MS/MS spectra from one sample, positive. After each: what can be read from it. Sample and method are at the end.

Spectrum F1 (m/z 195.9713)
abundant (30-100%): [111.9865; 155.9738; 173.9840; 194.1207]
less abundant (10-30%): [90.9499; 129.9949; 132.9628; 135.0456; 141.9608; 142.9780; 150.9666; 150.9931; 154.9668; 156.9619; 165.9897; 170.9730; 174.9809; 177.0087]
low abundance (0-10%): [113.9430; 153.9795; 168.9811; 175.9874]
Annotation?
Reads as inorganic or metal-containing ion. Estimated probability 0.65. It comes off at 15.0 min.

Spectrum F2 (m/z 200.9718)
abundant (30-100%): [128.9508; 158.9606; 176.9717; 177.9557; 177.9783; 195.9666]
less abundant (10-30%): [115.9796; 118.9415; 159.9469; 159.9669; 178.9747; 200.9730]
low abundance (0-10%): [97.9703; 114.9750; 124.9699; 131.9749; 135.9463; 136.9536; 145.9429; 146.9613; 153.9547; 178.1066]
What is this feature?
Reads as inorganic or metal-containing ion. Estimated probability 0.80. It comes off at 14.9 min.

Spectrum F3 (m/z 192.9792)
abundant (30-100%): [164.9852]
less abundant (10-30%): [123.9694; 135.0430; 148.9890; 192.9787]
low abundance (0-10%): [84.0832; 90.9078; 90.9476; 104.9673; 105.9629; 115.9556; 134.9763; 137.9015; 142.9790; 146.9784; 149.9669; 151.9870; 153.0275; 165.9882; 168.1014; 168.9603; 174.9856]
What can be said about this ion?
Reads as inorganic or metal-containing ion. Estimated probability 0.65. It comes off at 15.0 min.

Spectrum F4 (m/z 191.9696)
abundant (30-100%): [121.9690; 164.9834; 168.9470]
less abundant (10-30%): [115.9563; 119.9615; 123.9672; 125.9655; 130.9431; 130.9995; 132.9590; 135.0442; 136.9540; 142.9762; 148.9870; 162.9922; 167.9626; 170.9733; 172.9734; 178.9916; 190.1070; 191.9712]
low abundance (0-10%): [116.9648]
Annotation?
Reads as inorganic or metal-containing ion. Estimated probability 0.65. It comes off at 15.0 min.

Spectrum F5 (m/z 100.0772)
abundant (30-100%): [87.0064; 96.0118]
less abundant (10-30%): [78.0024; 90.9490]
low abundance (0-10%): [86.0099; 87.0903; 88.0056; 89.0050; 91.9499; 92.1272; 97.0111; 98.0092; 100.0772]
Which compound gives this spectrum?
Tentative composition C5H10NO+. Much of the strong signal is not assigned to this ion. It comes off at 15.0 min.

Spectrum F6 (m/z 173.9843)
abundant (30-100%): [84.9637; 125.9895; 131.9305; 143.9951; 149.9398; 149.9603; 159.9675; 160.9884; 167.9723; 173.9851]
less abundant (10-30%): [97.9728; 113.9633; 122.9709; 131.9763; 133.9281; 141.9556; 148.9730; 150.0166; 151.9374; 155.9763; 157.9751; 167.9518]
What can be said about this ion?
Reads as inorganic or metal-containing ion. This scan alone may not settle the call. Estimated probability 0.74. It comes off at 14.9 min.

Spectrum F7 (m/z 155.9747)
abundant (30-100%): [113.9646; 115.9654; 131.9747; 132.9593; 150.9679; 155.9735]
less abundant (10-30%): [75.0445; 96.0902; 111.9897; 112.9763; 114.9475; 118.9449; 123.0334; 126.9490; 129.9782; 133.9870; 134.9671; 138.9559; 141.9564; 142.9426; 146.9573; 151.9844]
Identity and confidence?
Reads as inorganic or metal-containing ion. Estimated probability 0.65. It comes off at 14.9 min.

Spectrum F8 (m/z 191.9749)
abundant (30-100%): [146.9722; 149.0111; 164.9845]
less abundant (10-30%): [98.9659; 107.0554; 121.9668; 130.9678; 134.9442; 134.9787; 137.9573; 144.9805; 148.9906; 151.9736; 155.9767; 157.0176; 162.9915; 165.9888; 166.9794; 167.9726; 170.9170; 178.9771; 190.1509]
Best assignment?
Reads as inorganic or metal-containing ion. Estimated probability 0.65. It comes off at 15.0 min.

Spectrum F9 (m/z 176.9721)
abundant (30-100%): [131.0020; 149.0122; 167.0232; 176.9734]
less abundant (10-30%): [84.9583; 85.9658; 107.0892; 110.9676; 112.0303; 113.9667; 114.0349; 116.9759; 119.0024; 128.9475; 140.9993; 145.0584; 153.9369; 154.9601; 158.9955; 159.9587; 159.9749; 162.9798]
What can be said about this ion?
Tentative composition CH7O6P2+. This scan alone may not settle the call. Much of the strong signal is not assigned to this ion. It comes off at 14.9 min.

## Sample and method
Organism: Mus musculus
Instrument: maXis
Study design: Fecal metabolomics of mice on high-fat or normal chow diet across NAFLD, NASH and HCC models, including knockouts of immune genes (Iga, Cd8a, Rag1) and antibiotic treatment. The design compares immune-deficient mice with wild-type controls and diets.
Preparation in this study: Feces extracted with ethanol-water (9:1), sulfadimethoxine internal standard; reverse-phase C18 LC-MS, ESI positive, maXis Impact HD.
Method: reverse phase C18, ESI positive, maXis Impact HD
Genotype: Iga knockout
Treatment: high-fat diet
Health: SI, NASH, obese, no IgA
Time: 11 months
Strain: C57Bl/6
Antibiotics: none
Material: feces
Extract: ethanol-water (9:1)
Dataset: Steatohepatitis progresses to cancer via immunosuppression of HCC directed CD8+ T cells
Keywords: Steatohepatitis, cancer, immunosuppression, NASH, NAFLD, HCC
